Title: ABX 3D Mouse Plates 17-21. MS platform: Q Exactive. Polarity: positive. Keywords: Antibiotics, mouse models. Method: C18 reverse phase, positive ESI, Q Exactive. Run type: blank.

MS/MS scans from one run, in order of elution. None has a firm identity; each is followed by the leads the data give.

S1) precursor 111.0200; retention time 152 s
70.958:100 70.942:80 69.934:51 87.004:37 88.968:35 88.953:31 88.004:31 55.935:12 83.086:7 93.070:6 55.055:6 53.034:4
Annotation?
Likely inorganic or metal-containing ion.

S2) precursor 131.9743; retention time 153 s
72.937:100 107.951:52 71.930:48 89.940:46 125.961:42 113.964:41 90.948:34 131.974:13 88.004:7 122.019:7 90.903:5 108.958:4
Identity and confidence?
Likely inorganic or metal-containing ion.

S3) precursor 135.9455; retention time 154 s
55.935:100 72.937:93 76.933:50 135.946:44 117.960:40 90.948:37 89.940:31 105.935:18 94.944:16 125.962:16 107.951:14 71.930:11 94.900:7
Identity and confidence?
Likely inorganic or metal-containing ion.

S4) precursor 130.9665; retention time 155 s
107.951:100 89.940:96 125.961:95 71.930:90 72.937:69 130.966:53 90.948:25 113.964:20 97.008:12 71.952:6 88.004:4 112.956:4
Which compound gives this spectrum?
Likely inorganic or metal-containing ion.

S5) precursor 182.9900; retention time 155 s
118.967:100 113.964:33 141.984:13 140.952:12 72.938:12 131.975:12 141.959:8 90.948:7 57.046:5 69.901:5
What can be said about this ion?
Likely inorganic or metal-containing ion.

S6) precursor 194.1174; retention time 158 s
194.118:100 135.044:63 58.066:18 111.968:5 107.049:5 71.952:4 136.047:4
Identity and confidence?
C11H16NO2+; most likely C11H16NO2 as [M]+. No structure assigned. This scan alone may not settle the call.
Assigned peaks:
  194.118 precursor
  135.044 C8H7O2+ (C3H9N lost)
  107.049 C7H7O+ (C4H9NO lost)
  58.066 C3H8N+
Possible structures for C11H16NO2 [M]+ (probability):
  (4-carboxyphenyl)methyl-trimethylazanium, C[N+](C)(C)Cc1ccc(C(=O)O)cc1 0.43
  (3-carboxyphenyl)methyl-trimethylazanium, C[N+](C)(C)Cc1cccc(C(=O)O)c1 0.03
  something else 0.54

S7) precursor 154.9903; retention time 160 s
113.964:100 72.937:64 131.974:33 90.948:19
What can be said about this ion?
Likely inorganic or metal-containing ion.

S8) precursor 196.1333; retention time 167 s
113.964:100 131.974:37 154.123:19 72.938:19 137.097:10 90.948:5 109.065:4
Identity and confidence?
Ion formula probably C11H18NO2+. Much of the strong signal is not assigned to this ion.

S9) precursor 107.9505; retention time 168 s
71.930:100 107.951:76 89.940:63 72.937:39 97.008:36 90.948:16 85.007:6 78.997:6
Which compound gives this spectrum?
Likely inorganic or metal-containing ion.

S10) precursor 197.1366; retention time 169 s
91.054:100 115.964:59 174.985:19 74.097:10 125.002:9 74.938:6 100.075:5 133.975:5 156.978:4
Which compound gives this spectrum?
Ion formula probably C11H18NO2+. The selected precursor is its M+1 isotope peak.

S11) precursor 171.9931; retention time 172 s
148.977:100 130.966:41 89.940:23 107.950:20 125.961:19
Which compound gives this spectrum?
Likely inorganic or metal-containing ion.

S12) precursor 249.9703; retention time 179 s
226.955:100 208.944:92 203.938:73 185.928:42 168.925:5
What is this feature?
Likely inorganic or metal-containing ion.

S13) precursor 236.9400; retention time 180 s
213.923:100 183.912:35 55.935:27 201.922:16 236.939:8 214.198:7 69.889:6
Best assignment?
Likely inorganic or metal-containing ion.

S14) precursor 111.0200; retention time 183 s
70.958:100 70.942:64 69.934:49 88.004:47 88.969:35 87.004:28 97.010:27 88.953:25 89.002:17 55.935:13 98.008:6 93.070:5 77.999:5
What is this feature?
Likely inorganic or metal-containing ion. This scan alone may not settle the call.

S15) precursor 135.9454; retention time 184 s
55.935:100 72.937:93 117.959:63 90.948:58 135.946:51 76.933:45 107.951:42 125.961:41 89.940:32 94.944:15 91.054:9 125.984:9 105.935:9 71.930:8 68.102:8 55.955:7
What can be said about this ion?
Likely inorganic or metal-containing ion.

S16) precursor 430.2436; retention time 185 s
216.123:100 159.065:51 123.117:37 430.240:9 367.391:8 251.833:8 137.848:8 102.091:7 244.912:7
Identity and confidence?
[M+H]+ of C21H35NO8, probably COC(=O)CCC(=O)OCCN1C(C)(C)CC(OC(=O)CCC(=O)OC)CC1(C)C.
Assigned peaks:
  430.240 precursor
  216.123 C10H18NO4+
  159.065 C7H11O4+ (*CCOC(=O)CCC(=O)OC)
  123.117 C9H15+
  102.091 C5H12NO+
Possible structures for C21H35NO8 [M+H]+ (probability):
  COC(=O)CCC(=O)OCCN1C(C)(C)CC(OC(=O)CCC(=O)OC)CC1(C)C 0.75
  something else 0.25

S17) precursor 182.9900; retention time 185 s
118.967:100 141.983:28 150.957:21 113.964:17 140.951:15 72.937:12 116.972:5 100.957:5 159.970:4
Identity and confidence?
Likely inorganic or metal-containing ion.

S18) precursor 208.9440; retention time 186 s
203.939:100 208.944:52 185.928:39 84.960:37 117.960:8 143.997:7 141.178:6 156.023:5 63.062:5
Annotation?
Likely inorganic or metal-containing ion. This scan alone may not settle the call.

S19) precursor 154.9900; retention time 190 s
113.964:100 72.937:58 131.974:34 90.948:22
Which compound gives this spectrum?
Likely inorganic or metal-containing ion.

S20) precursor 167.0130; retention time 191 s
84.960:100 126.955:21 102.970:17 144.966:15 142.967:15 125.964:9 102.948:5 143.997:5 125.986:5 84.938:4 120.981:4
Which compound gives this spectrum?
Likely inorganic or metal-containing ion.

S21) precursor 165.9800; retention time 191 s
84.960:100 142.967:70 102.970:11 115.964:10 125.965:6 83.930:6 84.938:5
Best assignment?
Likely inorganic or metal-containing ion.

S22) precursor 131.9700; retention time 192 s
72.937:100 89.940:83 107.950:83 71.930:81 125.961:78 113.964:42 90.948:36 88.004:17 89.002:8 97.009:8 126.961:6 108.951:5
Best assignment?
Likely inorganic or metal-containing ion.
